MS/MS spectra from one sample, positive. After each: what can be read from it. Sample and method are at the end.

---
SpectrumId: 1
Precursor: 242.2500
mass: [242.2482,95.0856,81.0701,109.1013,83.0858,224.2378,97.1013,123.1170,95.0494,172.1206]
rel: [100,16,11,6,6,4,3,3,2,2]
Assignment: C15H32NO+; most likely C15H31NO as [M+H]+. No structure assigned. Confidence 0.81. RT 9.8 min.
Annotated peaks: m/z 242.2482 C15H32NO+ precursor | m/z 224.2378 C15H30N+ (loss of H2O) | m/z 123.1170 C9H15+ (loss of C6H17NO) | m/z 109.1013 C8H13+ (loss of C7H19NO) | m/z 97.1013 C7H13+ (loss of C8H19NO) | m/z 95.0856 C7H11+ (loss of C8H21NO) | m/z 83.0858 C6H11+ (loss of C9H21NO) | m/z 81.0701 C6H9+ (loss of C9H23NO)

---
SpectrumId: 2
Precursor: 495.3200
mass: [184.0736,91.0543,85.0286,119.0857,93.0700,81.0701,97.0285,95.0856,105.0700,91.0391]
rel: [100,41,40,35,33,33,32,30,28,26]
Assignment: By mass alone: 119.0857 C9H11+, 105.0700 C8H9+, 97.0285 C5H5O2+, 95.0856 C7H11+, 93.0700 C7H9+, 91.0543 C7H7+, 91.0391 C3H7O3+, 85.0286 C4H5O2+, 81.0701 C6H9+. Possible markers: 91.0543 (benzyl or tropylium). Candidate ion formulas, none certain: C23H48N2O7P+, score 0.18. RT 9.8 min.

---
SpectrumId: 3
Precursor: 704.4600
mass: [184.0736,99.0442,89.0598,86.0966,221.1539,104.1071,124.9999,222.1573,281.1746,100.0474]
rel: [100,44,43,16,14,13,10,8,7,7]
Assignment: By mass alone: 104.1071 C5H14NO+, 99.0442 C5H7O2+, 89.0598 C4H9O2+, 86.0966 C5H12N+. Possible markers: 89.0598 (polyethylene glycol unit). RT 10.0 min.

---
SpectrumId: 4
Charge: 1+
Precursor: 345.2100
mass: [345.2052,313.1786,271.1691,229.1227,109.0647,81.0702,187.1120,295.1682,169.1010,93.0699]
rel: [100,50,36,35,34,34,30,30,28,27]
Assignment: By mass alone: 169.1010 C13H13+, 109.0647 C7H9O+, 93.0699 C7H9+, 81.0702 C6H9+. RT 10.3 min.

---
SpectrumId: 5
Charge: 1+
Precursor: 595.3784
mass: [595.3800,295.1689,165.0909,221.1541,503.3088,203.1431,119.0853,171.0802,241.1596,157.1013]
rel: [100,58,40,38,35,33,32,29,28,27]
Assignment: Candidate ion formulas, none certain: C40H51O4+, score 0.73. If right, neutral C40H50O4, [M+H]+. Under C40H51O4+: fragments: 295.1689 C20H23O2+, 241.1596 C17H21O+, 221.1541 C14H21O2+, 203.1431 C14H19O+, 171.0802 C12H11O+, 165.0909 C10H13O2+, 157.1013 C12H13+, 119.0853 C9H11+. RT 10.4 min.

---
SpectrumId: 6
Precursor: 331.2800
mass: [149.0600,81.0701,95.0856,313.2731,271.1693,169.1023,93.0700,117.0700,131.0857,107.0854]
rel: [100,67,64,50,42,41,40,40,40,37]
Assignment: By mass alone: 131.0857 C10H11+, 117.0700 C9H9+, 107.0854 C8H11+, 95.0856 C7H11+, 93.0700 C7H9+, 81.0701 C6H9+. RT 10.5 min.

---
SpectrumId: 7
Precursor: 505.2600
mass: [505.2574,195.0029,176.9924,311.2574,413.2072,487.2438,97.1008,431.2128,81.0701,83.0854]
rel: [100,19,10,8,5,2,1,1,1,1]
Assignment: By mass alone: 97.1008 C7H13+, 83.0854 C6H11+, 81.0701 C6H9+. RT 10.8 min.

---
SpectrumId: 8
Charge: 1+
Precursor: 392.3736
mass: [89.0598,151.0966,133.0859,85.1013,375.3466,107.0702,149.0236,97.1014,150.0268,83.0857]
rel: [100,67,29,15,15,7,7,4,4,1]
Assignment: Likely 2-[2-(2-hexadecoxyethoxy)ethoxy]ethanol, CCCCCCCCCCCCCCCCOCCOCCOCCO or a close isomer (C22H46O4, [M+NH4]+). Class: Organooxygen compounds. Confidence 0.71. RT 11.9 min.
Annotated peaks: m/z 375.3466 C22H47O4+ (loss of NH3) | m/z 151.0966 C6H15O4+ | m/z 107.0702 C4H11O3+ | m/z 97.1014 C7H13+ | m/z 85.1013 C6H13+
Ranked candidates for C22H46O4 [M+NH4]+: 2-[2-(2-hexadecoxyethoxy)ethoxy]ethanol, CCCCCCCCCCCCCCCCOCCOCCOCCO 0.71 | something else 0.29

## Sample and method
Source given for the study: environmental samples
Instrument: Q Exactive
Extract: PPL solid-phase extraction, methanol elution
Material: seawater dissolved organic matter
Method: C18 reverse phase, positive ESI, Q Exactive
Latitude and longitude as deposited: 34.85 N, 121.55 W
Study: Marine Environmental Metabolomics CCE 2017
